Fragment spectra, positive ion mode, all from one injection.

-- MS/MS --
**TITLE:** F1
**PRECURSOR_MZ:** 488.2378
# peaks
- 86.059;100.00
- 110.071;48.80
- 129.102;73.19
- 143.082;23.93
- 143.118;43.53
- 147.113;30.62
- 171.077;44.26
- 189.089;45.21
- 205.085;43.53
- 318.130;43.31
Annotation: Tentative composition C20H34N5O9+. A better scan would help confirm this. Confidence 0.76. Retention time: 2.2 min.
Structure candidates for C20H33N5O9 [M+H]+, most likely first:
- 28% CC(C)CC(NC(=O)CN)C(=O)N1CC(O)CC1C(=O)NCC(=O)NC(CCC(=O)O)C(=O)O
- 72% none of these
Annotated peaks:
- 86.059 C4H8NO+
- 110.071 C5H8N3+
- 129.102 C6H13N2O+
- 143.082 C6H11N2O2+
- 143.118 C7H15N2O+
- 147.113 C6H15N2O2+
- 171.077 C7H11N2O3+
- 189.089 C10H11N3O+•
- 205.085 C10H11N3O2+•
- 318.130 C12H20N3O7+

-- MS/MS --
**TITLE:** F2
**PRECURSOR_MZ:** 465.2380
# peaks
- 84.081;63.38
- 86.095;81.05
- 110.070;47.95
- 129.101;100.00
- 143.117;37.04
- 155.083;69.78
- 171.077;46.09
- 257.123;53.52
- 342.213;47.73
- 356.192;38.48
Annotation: Low-mass fragments fit 84.081 C5H10N+. Often a marker: 84.081 (lysine or pipecolate immonium); isomers are possible. No formula scored well. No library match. Retention time: 2.2 min.

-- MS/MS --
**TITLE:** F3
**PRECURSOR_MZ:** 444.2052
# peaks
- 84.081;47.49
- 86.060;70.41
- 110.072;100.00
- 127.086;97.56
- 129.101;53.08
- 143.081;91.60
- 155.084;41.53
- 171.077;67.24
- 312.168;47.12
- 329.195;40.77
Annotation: Low-mass fragments fit 171.077 C7H11N2O3+, 143.081 C6H11N2O2+, 86.060 C4H8NO+, 84.081 C5H10N+. Often a marker: 84.081 (lysine or pipecolate immonium); isomers are possible. No formula scored well. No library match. Retention time: 2.2 min.

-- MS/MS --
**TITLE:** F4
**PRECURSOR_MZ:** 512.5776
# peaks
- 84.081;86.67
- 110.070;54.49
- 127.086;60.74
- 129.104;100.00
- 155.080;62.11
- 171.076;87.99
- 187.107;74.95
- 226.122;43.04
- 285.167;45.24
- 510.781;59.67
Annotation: Low-mass fragments fit 171.076 C7H11N2O3+, 84.081 C5H10N+. Often a marker: 84.081 (lysine or pipecolate immonium); isomers are possible. No formula scored well. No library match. Retention time: 2.2 min.

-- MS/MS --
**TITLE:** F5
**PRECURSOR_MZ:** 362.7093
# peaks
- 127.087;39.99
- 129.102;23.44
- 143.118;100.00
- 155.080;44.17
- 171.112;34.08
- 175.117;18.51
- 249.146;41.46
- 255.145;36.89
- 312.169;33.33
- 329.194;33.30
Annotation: Low-mass fragments fit 143.118 C7H15N2O+, 127.087 C6H11N2O+. No formula scored well. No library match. Retention time: 2.2 min.

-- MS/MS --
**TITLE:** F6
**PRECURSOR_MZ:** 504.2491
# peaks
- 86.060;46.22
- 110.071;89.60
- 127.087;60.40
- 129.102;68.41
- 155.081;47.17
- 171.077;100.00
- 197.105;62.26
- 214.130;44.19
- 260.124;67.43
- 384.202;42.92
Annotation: Low-mass fragments fit 127.087 C6H11N2O+, 110.071 C5H8N3+, 86.060 C4H8NO+. Often a marker: 110.071 (histidine immonium); isomers are possible. No formula scored well. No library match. Retention time: 2.2 min.

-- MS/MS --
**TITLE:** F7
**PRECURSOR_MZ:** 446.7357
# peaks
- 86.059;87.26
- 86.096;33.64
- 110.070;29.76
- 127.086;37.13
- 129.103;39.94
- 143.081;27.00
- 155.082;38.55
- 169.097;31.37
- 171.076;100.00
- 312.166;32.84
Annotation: Low-mass fragments fit 171.076 C7H11N2O3+, 169.097 C8H13N2O2+, 155.082 C7H11N2O2+, 143.081 C6H11N2O2+, 127.086 C6H11N2O+. No formula scored well. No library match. Retention time: 2.3 min.

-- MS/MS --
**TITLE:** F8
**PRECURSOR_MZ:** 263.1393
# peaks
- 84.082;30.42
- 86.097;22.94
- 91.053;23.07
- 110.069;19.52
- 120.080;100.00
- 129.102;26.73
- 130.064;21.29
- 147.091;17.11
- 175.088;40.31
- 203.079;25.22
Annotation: Tentative composition C14H19N2O3+. Confidence 0.58. Retention time: 2.3 min.
Annotated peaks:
- 86.097 C5H12N+
- 120.080 C8H10N+
- 129.102 C6H13N2O+
- 147.091 C9H11N2+

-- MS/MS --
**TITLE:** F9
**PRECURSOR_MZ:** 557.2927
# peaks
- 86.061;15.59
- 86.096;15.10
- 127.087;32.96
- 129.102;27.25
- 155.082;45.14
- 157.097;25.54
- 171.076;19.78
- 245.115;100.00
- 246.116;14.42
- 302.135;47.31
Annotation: C24H41N6O9+; most likely C24H40N6O9 as [M+H]+. No structure assigned. Confidence 0.78. Retention time: 2.3 min.
Structure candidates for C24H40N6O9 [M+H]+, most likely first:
- 15% CC(C)C(NC(=O)CN)C(=O)NC(C(=O)NCC(=O)N1CCCC1C(=O)NC(CCC(=O)O)C(=O)O)C(C)C (in silico)
- 85% none of these
Annotated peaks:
- 86.061 C4H8NO+
- 86.096 C5H12N+
- 127.087 C6H11N2O+
- 129.102 C6H13N2O+
- 155.082 C7H11N2O2+
- 157.097 C7H13N2O2+
- 171.076 C7H11N2O3+
- 245.115 C11H13N6O+
- 302.135 C12H20N3O6+

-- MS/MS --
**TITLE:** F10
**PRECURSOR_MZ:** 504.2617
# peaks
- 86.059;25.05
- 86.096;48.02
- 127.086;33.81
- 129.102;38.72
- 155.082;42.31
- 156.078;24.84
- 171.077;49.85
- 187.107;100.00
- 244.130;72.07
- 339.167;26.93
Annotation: Low-mass fragments fit 171.077 C7H11N2O3+, 129.102 C6H13N2O+, 127.086 C6H11N2O+, 86.059 C4H8NO+. No formula scored well. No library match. Retention time: 2.4 min.

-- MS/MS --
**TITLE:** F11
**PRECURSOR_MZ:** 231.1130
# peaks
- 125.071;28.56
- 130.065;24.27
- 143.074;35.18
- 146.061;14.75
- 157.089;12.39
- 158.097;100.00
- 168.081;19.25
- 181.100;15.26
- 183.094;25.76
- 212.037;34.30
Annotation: Likely Tetrahydroharman-3-carboxylic acid, CC1NC(C(=O)O)Cc2c1[nH]c1ccccc21 or a close isomer (C13H14N2O2, [M+H]+). Likely class: Harmala alkaloids. A better scan would help confirm this. Confidence 0.74. Retention time: 2.5 min.
Structure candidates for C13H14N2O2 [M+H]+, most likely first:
- 39% Tetrahydroharman-3-carboxylic acid, CC1NC(C(=O)O)Cc2c1[nH]c1ccccc21
- 61% none of these
Annotated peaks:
- 125.071 C6H9N2O+
- 130.065 C9H8N+
- 143.074 C10H9N+•
- 146.061 C9H8NO+
- 157.089 C11H11N+•
- 158.097 C11H12N+
- 168.081 C12H10N+

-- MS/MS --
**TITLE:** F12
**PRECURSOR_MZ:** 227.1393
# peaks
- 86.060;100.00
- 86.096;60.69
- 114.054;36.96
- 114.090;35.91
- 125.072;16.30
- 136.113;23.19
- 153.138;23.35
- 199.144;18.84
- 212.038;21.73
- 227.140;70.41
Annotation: Likely cyclo(L-Leu-L-4-Hyp), CC(C)CC1NC(=O)C2CC(O)CN2C1=O or a close isomer (C11H18N2O3, [M+H]+). Likely class: Carboxylic acids and derivatives. Confidence 0.83. Retention time: 2.5 min.
Structure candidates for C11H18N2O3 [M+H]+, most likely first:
- 26% cyclo(L-Leu-L-4-Hyp), CC(C)CC1NC(=O)C2CC(O)CN2C1=O
- 13% CC(C)CC1NC(=O)C2C(O)CCN2C1=O
- 5% CCC(C)C1NC(=O)C2CC(O)CN2C1=O
- 56% none of these
Annotated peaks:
- 86.060 C4H8NO+
- 86.096 C5H12N+
- 114.054 C5H8NO2+
- 136.113 C9H14N+
- 153.138 C9H17N2+
- 199.144 C10H19N2O2+
- 227.140 C11H19N2O3+ precursor

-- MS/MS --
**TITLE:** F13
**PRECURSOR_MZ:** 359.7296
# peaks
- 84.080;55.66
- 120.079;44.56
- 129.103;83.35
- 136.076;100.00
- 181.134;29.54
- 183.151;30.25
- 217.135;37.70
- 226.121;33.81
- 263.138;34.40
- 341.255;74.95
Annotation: Low-mass fragments fit 136.076 C8H10NO+, 129.103 C6H13N2O+. Often a marker: 136.076 (tyrosine immonium); isomers are possible. No formula scored well. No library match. Retention time: 2.5 min.

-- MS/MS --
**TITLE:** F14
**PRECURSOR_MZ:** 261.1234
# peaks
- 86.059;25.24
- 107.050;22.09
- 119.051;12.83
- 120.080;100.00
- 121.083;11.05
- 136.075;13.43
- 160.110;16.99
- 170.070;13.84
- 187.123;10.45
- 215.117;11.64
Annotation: C14H17N2O3+; most likely C14H16N2O3 as [M+H]+. No structure assigned. Likely class: Carboxylic acids and derivatives. Confidence 0.77. Retention time: 2.5 min.
Annotated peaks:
- 86.059 C4H8NO+
- 120.080 C8H10N+
- 187.123 C12H15N2+
- 215.117 C13H15N2O+

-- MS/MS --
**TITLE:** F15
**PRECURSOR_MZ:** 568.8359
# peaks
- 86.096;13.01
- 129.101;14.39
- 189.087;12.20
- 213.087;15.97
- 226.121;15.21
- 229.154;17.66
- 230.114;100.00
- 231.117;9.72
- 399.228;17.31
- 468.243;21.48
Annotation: Low-mass fragments fit 86.096 C5H12N+. No formula scored well. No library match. Retention time: 2.5 min.

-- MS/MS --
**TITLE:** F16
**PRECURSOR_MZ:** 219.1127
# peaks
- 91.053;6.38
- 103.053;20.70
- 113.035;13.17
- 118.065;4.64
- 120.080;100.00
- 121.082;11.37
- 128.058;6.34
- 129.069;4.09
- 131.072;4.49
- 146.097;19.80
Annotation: C12H15N2O2+; most likely C12H14N2O2 as [M+H]+. No structure assigned. Likely class: Carboxylic acids and derivatives. A better scan would help confirm this. Confidence 0.92. Retention time: 2.5 min.
Structure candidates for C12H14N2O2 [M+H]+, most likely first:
- 47% Cyclo(L-Phe-Ala), CC1NC(=O)C(Cc2ccccc2)NC1=O
- 53% none of these
Annotated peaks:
- 113.035 C4H5N2O2+
- 118.065 C8H8N+
- 120.080 C8H10N+
- 129.069 C10H9+
- 146.097 C10H12N+

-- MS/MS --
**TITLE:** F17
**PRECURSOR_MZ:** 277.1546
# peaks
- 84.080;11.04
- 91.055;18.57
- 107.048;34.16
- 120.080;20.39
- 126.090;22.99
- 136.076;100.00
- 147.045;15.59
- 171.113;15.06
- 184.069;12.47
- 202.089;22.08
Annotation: Likely Cyclo(Tyr-Leu), CC(C)CC1NC(=O)C(Cc2ccc(O)cc2)NC1=O or a close isomer (C15H20N2O3, [M+H]+). Likely class: Carboxylic acids and derivatives. Confidence 0.74. Retention time: 2.6 min.
Structure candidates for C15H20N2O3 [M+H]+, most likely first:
- 47% Cyclo(Tyr-Leu), CC(C)CC1NC(=O)C(Cc2ccc(O)cc2)NC1=O
- 6% CCC(C)C1NC(=O)C(Cc2ccc(O)cc2)NC1=O
- 47% none of these
Annotated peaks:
- 84.080 C5H10N+
- 91.055 C7H7+
- 120.080 C8H10N+
- 136.076 C8H10NO+
- 147.045 C9H7O2+
- 171.113 C8H15N2O2+

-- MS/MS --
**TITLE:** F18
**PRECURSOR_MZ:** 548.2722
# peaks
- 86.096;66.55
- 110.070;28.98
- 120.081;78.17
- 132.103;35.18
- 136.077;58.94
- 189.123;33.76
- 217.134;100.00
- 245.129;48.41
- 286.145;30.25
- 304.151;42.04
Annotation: Tentative composition C26H38N5O8+. Confidence 0.54. Retention time: 2.6 min.
Annotated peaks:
- 86.096 C5H12N+
- 120.081 C8H10N+
- 189.123 C8H17N2O3+
- 217.134 C13H17N2O+
- 245.129 C14H17N2O2+
- 304.151 C12H22N3O6+

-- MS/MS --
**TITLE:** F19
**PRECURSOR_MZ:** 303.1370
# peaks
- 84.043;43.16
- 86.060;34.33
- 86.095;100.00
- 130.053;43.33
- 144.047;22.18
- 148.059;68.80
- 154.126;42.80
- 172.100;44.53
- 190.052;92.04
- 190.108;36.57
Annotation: Tentative composition C13H23N2O4S+. A better scan would help confirm this. Confidence 0.75. Retention time: 2.6 min.
Annotated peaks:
- 86.060 C4H8NO+
- 86.095 C5H12N+
- 130.053 C8H6N2+•
- 144.047 C6H10NOS+
- 172.100 C11H12N2+•
- 190.052 C7H12NO3S+
- 190.108 C8H16NO4+

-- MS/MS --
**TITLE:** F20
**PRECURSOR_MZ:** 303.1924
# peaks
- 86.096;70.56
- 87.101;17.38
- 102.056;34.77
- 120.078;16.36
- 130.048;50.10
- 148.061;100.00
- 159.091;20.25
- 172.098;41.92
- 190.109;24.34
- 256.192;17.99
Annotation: Tentative composition C14H27N2O5+. A better scan would help confirm this. Confidence 0.77. Retention time: 2.6 min.
Annotated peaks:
- 86.096 C5H12N+
- 102.056 C4H8NO2+
- 148.061 C5H10NO4+
- 159.091 C10H11N2+

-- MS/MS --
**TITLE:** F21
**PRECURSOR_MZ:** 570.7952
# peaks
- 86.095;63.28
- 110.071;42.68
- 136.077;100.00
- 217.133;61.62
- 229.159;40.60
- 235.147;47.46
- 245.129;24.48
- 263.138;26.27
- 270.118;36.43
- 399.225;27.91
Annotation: Low-mass fragments fit 110.071 C5H8N3+. Often a marker: 110.071 (histidine immonium); isomers are possible. No formula scored well. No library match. Retention time: 2.6 min.

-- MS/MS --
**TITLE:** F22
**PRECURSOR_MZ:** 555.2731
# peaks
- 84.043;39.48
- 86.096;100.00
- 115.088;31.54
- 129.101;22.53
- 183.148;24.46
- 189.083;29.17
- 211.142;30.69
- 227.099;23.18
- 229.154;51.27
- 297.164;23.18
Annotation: Low-mass fragments fit 86.096 C5H12N+. Often a marker: 86.096 (leucine or isoleucine immonium); isomers are possible. No formula scored well. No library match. Retention time: 2.6 min.

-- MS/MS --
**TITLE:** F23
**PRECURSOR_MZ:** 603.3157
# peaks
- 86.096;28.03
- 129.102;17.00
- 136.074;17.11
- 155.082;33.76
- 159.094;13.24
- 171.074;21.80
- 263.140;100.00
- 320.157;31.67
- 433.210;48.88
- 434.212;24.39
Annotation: C29H43N6O8+; most likely C29H42N6O8 as [M+H]+. No structure assigned. Likely class: Carboxylic acids and derivatives. A better scan would help confirm this. Confidence 0.89. Retention time: 2.7 min.
Annotated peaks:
- 86.096 C5H12N+
- 129.102 C6H13N2O+
- 136.074 C6H8N4+•
- 155.082 C7H11N2O2+

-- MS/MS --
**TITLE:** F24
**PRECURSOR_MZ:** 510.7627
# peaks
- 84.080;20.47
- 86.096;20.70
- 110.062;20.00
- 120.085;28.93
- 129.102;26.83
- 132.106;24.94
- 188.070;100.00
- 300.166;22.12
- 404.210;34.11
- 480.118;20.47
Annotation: Low-mass fragments fit 86.096 C5H12N+. Often a marker: 86.096 (leucine or isoleucine immonium); isomers are possible. No formula scored well. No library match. Retention time: 2.7 min.

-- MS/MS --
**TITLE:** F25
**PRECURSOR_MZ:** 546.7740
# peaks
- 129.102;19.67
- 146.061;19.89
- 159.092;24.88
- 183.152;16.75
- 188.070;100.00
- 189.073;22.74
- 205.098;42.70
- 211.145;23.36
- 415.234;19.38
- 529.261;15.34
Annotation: Low-mass fragments fit 159.092 C10H11N2+, 129.102 C6H13N2O+. Often a marker: 159.092 (tryptophan immonium); isomers are possible. No formula scored well. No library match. Retention time: 2.7 min.

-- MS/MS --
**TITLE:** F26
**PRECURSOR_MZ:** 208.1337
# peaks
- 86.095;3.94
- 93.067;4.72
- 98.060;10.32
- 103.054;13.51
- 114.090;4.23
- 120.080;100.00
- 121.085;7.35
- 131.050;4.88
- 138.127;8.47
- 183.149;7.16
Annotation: The ion is C12H18NO2+. A better scan would help confirm this. Confidence 0.98. Retention time: 2.7 min.
Annotated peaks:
- 98.060 C5H8NO+
- 103.054 C8H7+
- 114.090 C6H12NO+
- 120.080 C8H10N+
- 131.050 C9H7O+
- 138.127 C9H16N+

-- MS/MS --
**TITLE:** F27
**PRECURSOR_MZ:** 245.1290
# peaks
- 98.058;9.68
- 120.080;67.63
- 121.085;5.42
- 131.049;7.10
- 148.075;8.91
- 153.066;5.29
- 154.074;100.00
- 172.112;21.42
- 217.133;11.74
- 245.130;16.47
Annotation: Tentatively cyclo(L-Phe-D-Pro), O=C1NC(Cc2ccccc2)C(=O)N2CCCC12 or a related isomer (C14H16N2O2, [M+H]+). A better scan would help confirm this. Confidence 0.52. Retention time: 2.7 min.
Structure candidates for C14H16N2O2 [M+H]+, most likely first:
- 52% cyclo(L-Phe-D-Pro), O=C1NC(Cc2ccccc2)C(=O)N2CCCC12
- 48% none of these
Annotated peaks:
- 120.080 C8H10N+
- 131.049 C9H7O+
- 148.075 C9H10NO+
- 153.066 C7H9N2O2+
- 154.074 C7H10N2O2+•
- 172.112 C12H14N+
- 217.133 C13H17N2O+
- 245.130 C14H17N2O2+ precursor

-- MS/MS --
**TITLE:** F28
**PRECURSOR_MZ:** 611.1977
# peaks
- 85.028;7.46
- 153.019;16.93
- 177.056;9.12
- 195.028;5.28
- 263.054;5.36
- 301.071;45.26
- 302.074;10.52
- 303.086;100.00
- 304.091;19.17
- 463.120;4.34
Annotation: Tentatively Hesperidin, COc1ccc(C2CC(=O)c3c(O)cc(OC4OC(COC5OC(C)C(O)C(O)C5O)C(O)C(O)C4O)cc3O2)cc1O or a related isomer (C28H34O15, [M+H]+). Likely class: Flavonoids. Confidence 0.52. Retention time: 2.8 min.
Structure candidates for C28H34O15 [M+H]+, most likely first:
- 52% Hesperidin, COc1ccc(C2CC(=O)c3c(O)cc(OC4OC(COC5OC(C)C(O)C(O)C5O)C(O)C(O)C4O)cc3O2)cc1O
- 15% Neohesperidin, COc1ccc(C2CC(=O)c3c(O)cc(OC4OC(CO)C(O)C(O)C4OC4OC(C)C(O)C(O)C4O)cc3O2)cc1O
- 33% none of these
Annotated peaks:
- 85.028 C4H5O2+
- 153.019 C7H5O4+
- 195.028 C9H7O5+
- 263.054 C13H11O6+
- 301.071 C16H13O6+
- 303.086 C16H15O6+

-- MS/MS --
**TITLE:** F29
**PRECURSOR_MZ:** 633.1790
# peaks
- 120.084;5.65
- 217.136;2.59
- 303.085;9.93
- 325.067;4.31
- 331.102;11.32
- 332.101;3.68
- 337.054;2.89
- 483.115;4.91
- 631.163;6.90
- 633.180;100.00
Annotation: No formula scored well. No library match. Retention time: 2.8 min.

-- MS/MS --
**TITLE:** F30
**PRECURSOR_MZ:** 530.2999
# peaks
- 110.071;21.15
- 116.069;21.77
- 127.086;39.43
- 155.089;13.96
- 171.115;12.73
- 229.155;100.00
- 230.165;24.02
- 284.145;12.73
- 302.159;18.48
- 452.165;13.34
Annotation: Tentative composition C27H40N5O6+. A better scan would help confirm this. Confidence 0.75. Retention time: 2.8 min.
Structure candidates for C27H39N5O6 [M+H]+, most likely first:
- 10% CCC(C)C(NC(=O)C1CCCN1C(=O)C(Cc1ccccc1)NC(=O)C1CCCN1C(=O)CN)C(=O)O
- 5% CC(C)CC(NC(=O)C1CCCN1C(=O)C(Cc1ccccc1)NC(=O)C1CCCN1C(=O)CN)C(=O)O
- 4% CC=C(NC(=O)C(C)N)C(=O)NC(Cc1ccccc1)C(=O)N1CCCC1C(=O)NC(CC(C)C)C(=O)O (in silico)
- 81% none of these
Annotated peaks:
- 110.071 C5H8N3+
- 127.086 C6H11N2O+
- 229.155 C11H21N2O3+
- 230.165 C14H20N3+

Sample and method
Source given for the study: multiple bacteria species
MS platform: maXis
Study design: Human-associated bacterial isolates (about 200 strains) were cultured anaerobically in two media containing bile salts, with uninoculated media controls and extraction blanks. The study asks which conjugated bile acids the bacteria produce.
This injection: material: bacterial culture; method: polar C18 reverse phase, positive ESI, maXis Q-ToF; extract: methanol; strain: Fusobacterium sp. CM21; medium: fecal culture medium with bile salts; time: 72 h anaerobic incubation
Study: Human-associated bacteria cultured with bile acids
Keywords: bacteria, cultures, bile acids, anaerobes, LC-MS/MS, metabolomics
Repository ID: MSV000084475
